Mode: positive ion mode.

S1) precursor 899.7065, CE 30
69.070 19 C5H9+
71.085 13 C5H11+
81.069 36 C6H9+
83.086 19 C6H11+
85.101 12 C6H13+
91.054 12 C7H7+
92.012 14
95.086 42 C7H11+
97.101 17 C7H13+
109.101 16 C8H13+
121.093 13
121.101 20 C9H13+
143.840 15
158.062 13
280.931 13
316.258 14
549.486 31
596.139 16
645.482 30 C41H66NaO4+
693.603 16 C43H81O6+
899.710 100 precursor
Likely formula C57H96O6 ([M+Na]+, ion C57H96NaO6+). Class: Glycerolipids. This scan alone may not settle the call. Estimated probability 0.89. Elutes at 24.4 min.

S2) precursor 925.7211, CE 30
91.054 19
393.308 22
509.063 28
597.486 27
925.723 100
Tentative composition C59H98NaO6+. Another ion of the same compound would help confirm this. Elutes at 24.3 min.

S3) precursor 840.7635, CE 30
63.052 5
67.054 7 C5H7+
69.070 13 C5H9+
71.085 15 C5H11+
81.070 27 C6H9+
83.085 22 C6H11+
85.101 11 C6H13+
92.011 16
93.070 5 C7H9+
95.085 31 C7H11+
97.101 13 C7H13+
109.101 22 C8H13+
121.101 10 C9H13+
123.117 10 C9H15+
135.117 8 C10H15+
137.132 9 C10H17+
190.853 5
208.941 7
238.984 6
239.235 7
549.487 100
551.502 41 C35H67O4+
607.201 6
Composition C51H102NO7+; not identified further. Estimated probability 0.92. Elutes at 23.2 min.

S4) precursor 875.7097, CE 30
67.054 10 C5H7+
69.070 18 C5H9+
72.081 19
74.096 10
79.054 10 C6H7+
81.070 21 C6H9+
83.085 11 C6H11+
92.009 9
95.085 16 C7H11+
109.101 9 C8H13+
313.270 8
327.227 14
355.403 11
453.060 8
549.480 26
571.469 24
619.468 28 C39H64NaO4+
621.483 20 C39H66NaO4+
633.370 10
708.868 10
875.710 100 precursor
Likely formula C55H96O6 ([M+Na]+, ion C55H96NaO6+). Class: Glycerolipids. This scan alone may not settle the call. Estimated probability 0.89. Elutes at 24.6 min.

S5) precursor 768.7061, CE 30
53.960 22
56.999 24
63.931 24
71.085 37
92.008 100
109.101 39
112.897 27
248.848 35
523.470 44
Tentative composition C47H94NO6+. Some main peaks are unassigned, so the spectrum may be mixed. Elutes at 25.3 min.

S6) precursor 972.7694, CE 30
80.909 32
81.070 64 C6H9+
95.085 51 C7H11+
109.101 100 C8H13+
113.074 37
121.079 36
144.089 34
184.841 35
354.356 34
467.366 43 C35H47+
551.294 39 C25H45NO12+•
Tentative composition C55H106NO12+. Estimated probability 0.57. Elutes at 23.5 min.

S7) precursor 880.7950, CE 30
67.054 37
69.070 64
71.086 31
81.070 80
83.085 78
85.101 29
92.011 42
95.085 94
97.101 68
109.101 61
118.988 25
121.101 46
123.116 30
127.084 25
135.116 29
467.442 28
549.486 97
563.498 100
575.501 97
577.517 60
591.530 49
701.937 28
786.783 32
Small ions: 135.116 C10H15+, 123.116 C9H15+, 121.101 C9H13+, 109.101 C8H13+, 97.101 C7H13+, 95.085 C7H11+, 85.101 C6H13+, 83.085 C6H11+, 81.070 C6H9+, 71.086 C5H11+, 69.070 C5H9+, 67.054 C5H7+. No formula scored well. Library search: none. Elutes at 23.4 min.

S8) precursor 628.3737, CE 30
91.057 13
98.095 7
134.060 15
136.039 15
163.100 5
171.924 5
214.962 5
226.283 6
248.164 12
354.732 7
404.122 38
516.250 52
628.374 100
Likely Bemotrizinol, CCCCC(CC)COc1ccc(-c2nc(-c3ccc(OC)cc3)nc(-c3ccc(OCC(CC)CCCC)cc3O)n2)c(O)c1 (C38H49N3O5, [M+H]+). Elutes at 24.2 min.

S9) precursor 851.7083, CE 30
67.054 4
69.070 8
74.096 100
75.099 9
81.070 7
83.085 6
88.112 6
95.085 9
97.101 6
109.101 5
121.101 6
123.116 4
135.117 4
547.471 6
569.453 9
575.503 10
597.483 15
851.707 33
Tentative composition C53H96NaO6+. Some main peaks are unassigned, so the spectrum may be mixed. Elutes at 24.7 min.

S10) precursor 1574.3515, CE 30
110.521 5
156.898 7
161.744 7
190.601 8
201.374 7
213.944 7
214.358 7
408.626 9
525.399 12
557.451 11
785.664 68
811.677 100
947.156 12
Tentative composition C100H181O12+. Another ion of the same compound would help confirm this. Some main peaks are unassigned, so the spectrum may be mixed. Elutes at 24.3 min.

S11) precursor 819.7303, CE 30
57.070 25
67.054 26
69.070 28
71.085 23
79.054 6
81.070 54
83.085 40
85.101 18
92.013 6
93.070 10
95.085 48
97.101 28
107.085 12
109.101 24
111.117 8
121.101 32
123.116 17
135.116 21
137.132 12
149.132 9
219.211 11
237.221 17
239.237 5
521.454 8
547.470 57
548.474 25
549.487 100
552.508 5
Small ions: 149.132 C11H17+, 137.132 C10H17+, 135.116 C10H15+, 123.116 C9H15+, 121.101 C9H13+, 111.117 C8H15+, 109.101 C8H13+, 107.085 C8H11+, 97.101 C7H13+, 95.085 C7H11+, 93.070 C7H9+, 85.101 C6H13+, 83.085 C6H11+, 81.070 C6H9+, 79.054 C6H7+, 71.085 C5H11+, 69.070 C5H9+, 67.054 C5H7+, 57.070 C4H9+. No formula scored well. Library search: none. Elutes at 24.8 min.

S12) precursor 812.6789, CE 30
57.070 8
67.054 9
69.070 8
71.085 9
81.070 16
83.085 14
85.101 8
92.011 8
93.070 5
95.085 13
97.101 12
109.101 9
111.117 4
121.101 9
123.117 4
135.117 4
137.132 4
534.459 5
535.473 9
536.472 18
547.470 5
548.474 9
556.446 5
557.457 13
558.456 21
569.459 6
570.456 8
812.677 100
Composition C50H92NaO6+; not identified further. Class: Glycerolipids. The selected precursor is its M+1 isotope peak. Estimated probability 0.96. Elutes at 24.5 min.

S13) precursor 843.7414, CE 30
67.054 50 C5H7+
69.070 57 C5H9+
81.069 36 C6H9+
83.085 52 C6H11+
86.892 25
92.011 100
95.085 75 C7H11+
97.101 35 C7H13+
109.101 52 C8H13+
129.911 25
135.116 29 C10H15+
176.850 23
282.258 27
354.412 28
355.879 27
539.556 31
563.069 32
597.604 28
758.873 28
800.177 39
Likely formula C54H98O6 ([M+H]+, ion C54H99O6+). Estimated probability 0.77. Elutes at 25.1 min.

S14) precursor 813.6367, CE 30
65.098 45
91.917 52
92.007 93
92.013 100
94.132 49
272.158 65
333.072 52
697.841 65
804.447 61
Composition C49H90KO6+; not identified further. Another ion of the same compound would help confirm this. Some main peaks are unassigned, so the spectrum may be mixed. Elutes at 24.0 min.

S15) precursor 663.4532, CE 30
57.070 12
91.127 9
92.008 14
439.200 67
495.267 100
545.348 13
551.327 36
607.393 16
Likely Tris(2,4-di-tert-butylphenyl)phosphate, CC(C)(C)c1ccc(OP(=O)(Oc2ccc(C(C)(C)C)cc2C(C)(C)C)Oc2ccc(C(C)(C)C)cc2C(C)(C)C)c(C(C)(C)C)c1 (C42H63O4P, [M+H]+). Elutes at 25.3 min.

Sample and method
Organism or sample type: Mus musculus
Instrument: Thermo Q Exactive Orbitrap
Treatment: branched-chain fatty acid mix (iso-FA 16:0, iso-FA 17:0, anteiso-FA 17:0)
Material: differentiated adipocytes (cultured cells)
Strain: 3T3-L1
Genotype: wild type
Time: 96 h
Dose: 100 uM
Data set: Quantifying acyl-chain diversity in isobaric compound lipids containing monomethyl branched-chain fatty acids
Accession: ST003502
